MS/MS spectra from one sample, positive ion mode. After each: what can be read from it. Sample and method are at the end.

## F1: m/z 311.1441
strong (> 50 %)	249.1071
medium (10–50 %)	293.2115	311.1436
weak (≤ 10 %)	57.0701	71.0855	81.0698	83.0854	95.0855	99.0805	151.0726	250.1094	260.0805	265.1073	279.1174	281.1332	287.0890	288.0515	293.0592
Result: Likely formula C10H20N6O4 ([M+Na]+, ion C10H20N6NaO4+). Class: Organooxygen compounds. This ion alone may not settle the call. (p = 0.88). tR 2.3 min.
Peak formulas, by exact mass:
  249.1071 = C8H14N6NaO2+ (loss of C2H6O2)
  311.1436 = precursor

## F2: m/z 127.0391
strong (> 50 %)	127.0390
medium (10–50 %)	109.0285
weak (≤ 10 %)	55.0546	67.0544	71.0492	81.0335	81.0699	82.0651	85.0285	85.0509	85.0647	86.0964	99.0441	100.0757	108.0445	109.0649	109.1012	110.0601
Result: Losses from the precursor: H2O to 109.0285, CO to 99.0441, C2H2O to 85.0285, CH2O2 to 81.0335. Fragments with one fitting formula: 109.0285 C6H5O2+, 99.0441 C5H7O2+, 85.0285 C4H5O2+, 81.0335 C5H5O+, 71.0492 C4H7O+, 67.0544 C5H7+, 55.0546 C4H7+. Formula: undetermined. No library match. tR 2.3 min.

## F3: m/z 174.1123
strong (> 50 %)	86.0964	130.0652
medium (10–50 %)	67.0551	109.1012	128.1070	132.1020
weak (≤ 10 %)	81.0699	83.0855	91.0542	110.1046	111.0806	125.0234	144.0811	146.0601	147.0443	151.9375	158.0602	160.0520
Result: Likely formula C8H15NO3 ([M+H]+, ion C8H16NO3+). (p = 0.94). tR 2.3 min.
Structure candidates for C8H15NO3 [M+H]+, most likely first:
  N-acetyl-l-leucine, CC(=O)NC(CC(C)C)C(=O)O, p=0.07
  N-Acetyl-allo-isoleucine, CCC(C)C(NC(C)=O)C(=O)O, p=0.07
  N-acetyl-d-norleucine, CCCCC(NC(C)=O)C(=O)O, p=0.04
  none of these, p=0.82
Peak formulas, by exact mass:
  67.0551 = C5H7+ (loss of C3H9NO3)
  81.0699 = C6H9+ (loss of C2H7NO3)
  83.0855 = C6H11+ (loss of C2H5NO3)
  86.0964 = C5H12N+ (loss of C3H4O3)
  91.0542 = C7H7+ (loss of CH9NO3)
  111.0806 = C7H11O+ (loss of CH5NO2)
  128.1070 = C7H14NO+ (loss of CH2O2)
  132.1020 = C6H14NO2+ (loss of C2H2O)

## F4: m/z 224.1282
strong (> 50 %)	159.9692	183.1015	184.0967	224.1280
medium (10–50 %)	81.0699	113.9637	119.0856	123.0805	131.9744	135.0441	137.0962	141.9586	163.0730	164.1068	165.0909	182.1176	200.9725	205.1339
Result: Composition C12H18NO3+; not identified further. A better scan would help confirm this. (p = 0.92). tR 2.3 min.
Peak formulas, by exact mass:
  81.0699 = C6H9+ (loss of C6H9NO3)
  119.0856 = C9H11+ (loss of C3H7NO3)
  123.0805 = C8H11O+ (loss of C4H7NO2)
  135.0441 = C8H7O2+ (loss of C4H11NO)
  137.0962 = C9H13O+ (loss of C3H5NO2)
  164.1068 = C10H14NO+ (loss of C2H4O2)
  165.0909 = C10H13O2+ (loss of C2H5NO)
  182.1176 = C10H16NO2+ (loss of C2H2O)
  183.1015 = C10H15O3+ (loss of C2H3N)
  184.0967 = C9H14NO3+ (loss of C3H4)
  224.1280 = precursor

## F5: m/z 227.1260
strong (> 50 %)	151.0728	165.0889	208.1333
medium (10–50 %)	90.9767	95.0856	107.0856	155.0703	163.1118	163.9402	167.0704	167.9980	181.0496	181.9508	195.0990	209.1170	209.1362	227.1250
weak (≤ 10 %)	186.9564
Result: Losses from the precursor: CH4O to 195.0990. Fragments with one fitting formula: 167.0704 C9H11O3+, 163.1118 C11H15O+, 155.0703 C8H11O3+, 107.0856 C8H11+, 95.0856 C7H11+. Formula: undetermined. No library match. tR 2.3 min.

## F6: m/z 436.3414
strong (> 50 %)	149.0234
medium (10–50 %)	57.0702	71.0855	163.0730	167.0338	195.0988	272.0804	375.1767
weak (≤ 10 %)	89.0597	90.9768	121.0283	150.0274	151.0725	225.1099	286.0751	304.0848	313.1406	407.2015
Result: [M+NH4]+ of C26H42O4; a weak lead is Diisononyl phthalate, CC(C)CCCCCCOC(=O)c1ccccc1C(=O)OCCCCCCC(C)C or something close to it. A better scan would help confirm this. (p = 0.52). tR 2.4 min.
Structure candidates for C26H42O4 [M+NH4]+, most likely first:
  Diisononyl phthalate, CC(C)CCCCCCOC(=O)c1ccccc1C(=O)OCCCCCCC(C)C, p=0.52
  Dinonyl phthalate, CCCCCCCCCOC(=O)c1ccccc1C(=O)OCCCCCCCCC, p=0.04
  Octyl decyl phthalate, CCCCCCCCCCOC(=O)c1ccccc1C(=O)OCCCCCCCC, p=0.03
  none of these, p=0.41
Peak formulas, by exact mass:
  57.0702 = C4H9+
  71.0855 = C5H11+
  121.0283 = C7H5O2+
  149.0234 = C8H5O3+
  167.0338 = C8H7O4+

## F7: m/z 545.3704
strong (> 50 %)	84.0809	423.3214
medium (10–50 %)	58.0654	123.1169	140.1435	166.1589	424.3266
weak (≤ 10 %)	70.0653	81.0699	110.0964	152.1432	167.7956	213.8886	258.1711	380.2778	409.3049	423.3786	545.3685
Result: Fragments with one fitting formula: 166.1589 C11H20N+, 152.1432 C10H18N+, 140.1435 C9H18N+, 123.1169 C9H15+, 110.0964 C7H12N+, 84.0809 C5H10N+, 58.0654 C3H8N+. Formula: undetermined. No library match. tR 2.4 min.

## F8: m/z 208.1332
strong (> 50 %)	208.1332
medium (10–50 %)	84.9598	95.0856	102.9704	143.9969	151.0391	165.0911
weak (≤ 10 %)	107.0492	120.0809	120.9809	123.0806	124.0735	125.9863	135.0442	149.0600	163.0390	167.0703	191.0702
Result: Composition C12H18NO2+; not identified further. A better scan would help confirm this. tR 2.4 min.

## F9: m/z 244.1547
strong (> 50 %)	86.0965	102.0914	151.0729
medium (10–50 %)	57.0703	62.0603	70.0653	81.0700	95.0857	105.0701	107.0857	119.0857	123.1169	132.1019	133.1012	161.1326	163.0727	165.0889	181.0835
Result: Composition C12H22NO4+; not identified further. A better scan would help confirm this. (p = 0.94). tR 2.4 min.
Peak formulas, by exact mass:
  57.0703 = C4H9+ (loss of C8H13NO4)
  62.0603 = C2H8NO+ (loss of C10H14O3)
  70.0653 = C4H8N+ (loss of C8H14O4)
  81.0700 = C6H9+ (loss of C6H13NO4)
  86.0965 = C5H12N+ (loss of C7H10O4)
  95.0857 = C7H11+ (loss of C5H11NO4)
  102.0914 = C5H12NO+ (loss of C7H10O3)
  105.0701 = C8H9+ (loss of C4H13NO4)
  107.0857 = C8H11+ (loss of C4H11NO4)
  119.0857 = C9H11+ (loss of C3H11NO4)
  123.1169 = C9H15+ (loss of C3H7NO4)
  132.1019 = C6H14NO2+ (loss of C6H8O2)
  133.1012 = C10H13+ (loss of C2H9NO4)

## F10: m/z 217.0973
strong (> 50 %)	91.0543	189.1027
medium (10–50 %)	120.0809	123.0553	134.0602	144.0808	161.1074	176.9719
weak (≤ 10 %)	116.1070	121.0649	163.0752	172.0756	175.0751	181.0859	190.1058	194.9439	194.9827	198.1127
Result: Tentatively Cyclo-(dehydroAla-Phe), C=C1NC(=O)C(Cc2ccccc2)NC1=O (C12H12N2O2, [M+H]+). (p = 0.58). tR 2.4 min.
Structure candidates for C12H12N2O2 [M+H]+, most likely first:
  Cyclo-(dehydroAla-Phe), C=C1NC(=O)C(Cc2ccccc2)NC1=O, p=0.58
  none of these, p=0.42
Peak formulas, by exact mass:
  91.0543 = C7H7+ (loss of C5H6N2O2)
  120.0809 = C8H10N+ (loss of C4H3NO2)
  121.0649 = C8H9O+ (loss of C4H4N2O)
  123.0553 = C6H7N2O+ (loss of C6H6O)
  134.0602 = C8H8NO+ (loss of C4H5NO)
  144.0808 = C10H10N+ (loss of C2H3NO2)
  161.1074 = C10H13N2+ (loss of C2O2)
  163.0752 = C10H11O2+ (loss of C2H2N2)
  172.0756 = C11H10NO+ (loss of CH3NO)
  175.0751 = C11H11O2+ (loss of CH2N2)
  189.1027 = C11H13N2O+ (loss of CO)

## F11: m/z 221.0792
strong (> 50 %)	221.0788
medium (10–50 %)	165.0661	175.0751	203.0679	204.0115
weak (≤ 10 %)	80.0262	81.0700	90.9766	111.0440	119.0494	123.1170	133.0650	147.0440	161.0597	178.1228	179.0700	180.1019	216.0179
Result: Tentative composition C10H14NaO4+. A better scan would help confirm this. tR 2.4 min.

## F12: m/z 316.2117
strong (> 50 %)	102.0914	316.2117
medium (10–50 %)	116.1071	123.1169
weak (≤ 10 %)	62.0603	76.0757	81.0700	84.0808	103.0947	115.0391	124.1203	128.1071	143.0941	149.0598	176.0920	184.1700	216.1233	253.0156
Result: [M+H]+ of C16H29NO5; a weak lead is COC(=O)CCC(=O)OCCN1C(C)(C)CC(O)CC1(C)C or something close to it. Class: Fatty Acyls. (p = 0.52). tR 2.4 min.
Structure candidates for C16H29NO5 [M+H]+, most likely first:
  COC(=O)CCC(=O)OCCN1C(C)(C)CC(O)CC1(C)C, p=0.21
  C=C(CC(=O)OC)OOCCN1C(C)(C)CC(O)CC1(C)C, p=0.06
  COC(=O)CCC(=O)OCCN1C(C)(C)CCC(O)C1(C)C, p=0.05
  COC(=O)CCC(=O)OC1CC(C)(C)N(CCO)C(C)(C)C1 (in silico), p=0.03
  none of these, p=0.65
Peak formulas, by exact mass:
  62.0603 = C2H8NO+
  81.0700 = C6H9+
  102.0914 = C5H12NO+
  115.0391 = C5H7O3+
  116.1071 = C6H14NO+
  123.1169 = C9H15+ (loss of C7H15NO5)
  128.1071 = C7H14NO+ (loss of C9H16O4)
  216.1233 = C10H18NO4+ (loss of C6H12O)
  316.2117 = precursor

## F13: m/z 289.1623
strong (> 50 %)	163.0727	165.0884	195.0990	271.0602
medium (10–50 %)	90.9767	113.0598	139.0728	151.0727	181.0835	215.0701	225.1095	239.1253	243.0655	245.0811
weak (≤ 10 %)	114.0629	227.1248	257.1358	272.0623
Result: Likely formula C10H20N6O4 ([M+H]+, ion C10H21N6O4+). tR 2.4 min.

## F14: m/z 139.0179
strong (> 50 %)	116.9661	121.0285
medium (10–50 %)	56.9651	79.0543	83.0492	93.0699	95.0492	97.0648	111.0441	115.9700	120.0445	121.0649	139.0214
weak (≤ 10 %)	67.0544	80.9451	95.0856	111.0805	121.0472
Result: Formula: undetermined. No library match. tR 2.5 min.

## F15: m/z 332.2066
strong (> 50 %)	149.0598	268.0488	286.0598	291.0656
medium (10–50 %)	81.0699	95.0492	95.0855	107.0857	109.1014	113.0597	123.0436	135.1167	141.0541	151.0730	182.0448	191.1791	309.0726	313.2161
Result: Tentative composition C16H30NO6+. A better scan would help confirm this. (p = 0.75). tR 2.5 min.
Peak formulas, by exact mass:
  81.0699 = C6H9+
  95.0492 = C6H7O+
  95.0855 = C7H11+
  107.0857 = C8H11+
  109.1014 = C8H13+
  113.0597 = C6H9O2+
  123.0436 = C7H7O2+
  135.1167 = C10H15+ (loss of C6H15NO6)
  141.0541 = C7H9O3+ (loss of C9H21NO3)
  149.0598 = C9H9O2+ (loss of C7H21NO4)
  182.0448 = C8H8NO4+ (loss of C8H22O2)
  191.1791 = C14H23+ (loss of C2H7NO6)

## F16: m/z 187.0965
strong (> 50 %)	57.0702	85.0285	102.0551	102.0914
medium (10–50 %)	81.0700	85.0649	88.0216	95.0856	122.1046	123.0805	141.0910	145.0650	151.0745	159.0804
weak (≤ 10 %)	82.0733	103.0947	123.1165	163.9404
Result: Tentative composition C9H15O4+. (p = 0.61). tR 2.5 min.
Peak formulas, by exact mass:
  57.0702 = C4H9+ (loss of C5H6O4)
  81.0700 = C6H9+ (loss of C3H6O4)
  85.0285 = C4H5O2+ (loss of C5H10O2)
  85.0649 = C5H9O+ (loss of C4H6O3)
  95.0856 = C7H11+ (loss of C2H4O4)
  123.0805 = C8H11O+ (loss of CH2O2 + H2O)
  141.0910 = C8H13O2+ (loss of CH2O2)
  151.0745 = C9H11O2+ (loss of 2 H2O)

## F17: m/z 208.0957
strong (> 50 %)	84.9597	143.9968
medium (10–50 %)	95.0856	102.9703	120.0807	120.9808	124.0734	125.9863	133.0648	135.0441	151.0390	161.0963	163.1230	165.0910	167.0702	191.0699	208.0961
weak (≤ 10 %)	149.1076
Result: Losses from the precursor: NH3 to 191.0699, HNCO to 165.0910, C2H5NO2 to 133.0648. Fragments with one fitting formula: 120.0807 C8H10N+, 95.0856 C7H11+. Formula: undetermined. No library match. tR 2.5 min.

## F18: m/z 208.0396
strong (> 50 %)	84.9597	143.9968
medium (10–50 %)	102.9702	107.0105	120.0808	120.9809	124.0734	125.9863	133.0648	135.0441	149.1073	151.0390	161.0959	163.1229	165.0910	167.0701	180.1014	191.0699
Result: Probably not a sample metabolite as such: calcium adduct ion, CaC7H10N3O2+. (p = 0.61). tR 2.5 min.

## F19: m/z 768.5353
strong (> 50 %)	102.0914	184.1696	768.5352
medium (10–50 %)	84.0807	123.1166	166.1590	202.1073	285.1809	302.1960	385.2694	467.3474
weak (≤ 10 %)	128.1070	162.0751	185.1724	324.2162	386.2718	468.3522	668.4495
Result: Fragments with one fitting formula: 166.1590 C11H20N+, 128.1070 C7H14NO+, 123.1166 C9H15+, 102.0914 C5H12NO+, 84.0807 C5H10N+. Formula: undetermined. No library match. tR 2.5 min.

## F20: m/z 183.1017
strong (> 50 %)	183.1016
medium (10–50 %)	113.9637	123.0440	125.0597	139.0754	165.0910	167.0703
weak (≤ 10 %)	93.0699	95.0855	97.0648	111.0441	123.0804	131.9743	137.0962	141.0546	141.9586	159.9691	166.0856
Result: Likely formula C10H14O3 ([M+H]+, ion C10H15O3+). (p = 0.80). tR 2.6 min.
Structure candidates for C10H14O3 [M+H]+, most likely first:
  Ramulosin, CC1CC2CCCC(O)=C2C(=O)O1, p=0.10
  none of these, p=0.90
Peak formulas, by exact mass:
  93.0699 = C7H9+ (loss of C3H6O3)
  95.0855 = C7H11+ (loss of C3H4O3)
  97.0648 = C6H9O+ (loss of C4H6O2)
  111.0441 = C6H7O2+ (loss of C4H8O)
  123.0440 = C7H7O2+ (loss of C3H8O)
  123.0804 = C8H11O+ (loss of C2H4O2)
  125.0597 = C7H9O2+ (loss of C3H6O)
  137.0962 = C9H13O+ (loss of CH2O2)
  139.0754 = C8H11O2+ (loss of C2H4O)
  141.0546 = C7H9O3+ (loss of C3H6)
  165.0910 = C10H13O2+ (loss of H2O)
  167.0703 = C9H11O3+ (loss of CH4)
  183.1016 = precursor

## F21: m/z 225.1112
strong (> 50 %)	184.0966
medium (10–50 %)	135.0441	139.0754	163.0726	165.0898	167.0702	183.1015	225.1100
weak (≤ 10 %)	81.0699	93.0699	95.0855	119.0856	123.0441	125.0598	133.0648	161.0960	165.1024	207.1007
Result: Tentative composition C12H17O4+. A better scan would help confirm this. Some main peaks are unassigned, so the spectrum may be mixed. tR 2.6 min.

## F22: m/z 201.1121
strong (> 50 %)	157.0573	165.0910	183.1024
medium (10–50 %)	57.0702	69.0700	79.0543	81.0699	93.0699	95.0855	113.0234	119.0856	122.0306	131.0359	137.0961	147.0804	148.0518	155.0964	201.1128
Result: Likely formula C10H16O4 ([M+H]+, ion C10H17O4+). (p = 0.82). tR 2.6 min.
Peak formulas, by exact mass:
  57.0702 = C4H9+ (loss of C6H8O4)
  69.0700 = C5H9+ (loss of C5H8O4)
  79.0543 = C6H7+ (loss of C4H10O4)
  81.0699 = C6H9+ (loss of C4H8O4)
  93.0699 = C7H9+ (loss of C3H8O4)
  95.0855 = C7H11+ (loss of C3H6O4)
  113.0234 = C5H5O3+ (loss of C5H12O)
  119.0856 = C9H11+ (loss of CH6O4)
  137.0961 = C9H13O+ (loss of CH2O2 + H2O)
  147.0804 = C10H11O+ (loss of 3 H2O)
  165.0910 = C10H13O2+ (loss of 2 H2O)
  183.1024 = C10H15O3+ (loss of H2O)
  201.1128 = precursor

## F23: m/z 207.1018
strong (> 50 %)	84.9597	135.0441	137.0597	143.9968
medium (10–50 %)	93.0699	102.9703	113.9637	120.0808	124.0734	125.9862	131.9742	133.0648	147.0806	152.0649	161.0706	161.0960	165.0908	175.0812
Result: Losses from the precursor: C2H2O to 165.0908, CH2O2 to 161.0960, C2H4O2 to 147.0806. Fragments with one fitting formula: 161.0706 C9H9N2O+, 137.0597 C8H9O2+, 93.0699 C7H9+. Formula: undetermined. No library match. tR 2.6 min.

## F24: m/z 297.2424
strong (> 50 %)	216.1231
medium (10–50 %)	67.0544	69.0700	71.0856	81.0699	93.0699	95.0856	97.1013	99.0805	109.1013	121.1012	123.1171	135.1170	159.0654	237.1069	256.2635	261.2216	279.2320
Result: Composition C18H33O3+; not identified further. (p = 1.00). tR 2.6 min.
Peak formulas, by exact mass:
  67.0544 = C5H7+
  69.0700 = C5H9+
  71.0856 = C5H11+
  81.0699 = C6H9+
  93.0699 = C7H9+
  95.0856 = C7H11+
  97.1013 = C7H13+
  99.0805 = C6H11O+ (loss of C12H22O2)
  109.1013 = C8H13+ (loss of C10H20O3)
  121.1012 = C9H13+ (loss of C9H20O3)
  123.1171 = C9H15+ (loss of C9H18O3)
  135.1170 = C10H15+ (loss of C8H18O3)
  261.2216 = C18H29O+ (loss of 2 H2O)
  279.2320 = C18H31O2+ (loss of H2O)

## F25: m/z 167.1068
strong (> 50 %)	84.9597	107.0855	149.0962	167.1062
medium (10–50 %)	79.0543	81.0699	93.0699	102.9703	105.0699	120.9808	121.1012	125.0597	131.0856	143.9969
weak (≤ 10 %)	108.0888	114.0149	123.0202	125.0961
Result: Composition C10H15O2+; not identified further. (p = 1.00). tR 2.6 min.
Peak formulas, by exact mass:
  79.0543 = C6H7+ (loss of C4H8O2)
  81.0699 = C6H9+ (loss of C4H6O2)
  93.0699 = C7H9+ (loss of C3H6O2)
  105.0699 = C8H9+ (loss of C2H6O2)
  107.0855 = C8H11+ (loss of C2H4O2)
  121.1012 = C9H13+ (loss of CH2O2)
  125.0597 = C7H9O2+ (loss of C3H6)
  125.0961 = C8H13O+ (loss of C2H2O)
  131.0856 = C10H11+ (loss of 2 H2O)
  149.0962 = C10H13O+ (loss of H2O)
  167.1062 = precursor

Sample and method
Mass spectrometer: Q Exactive
Run type: blank
Method: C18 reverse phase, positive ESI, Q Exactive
Project: Chemical and Genetic Fungal Diversity
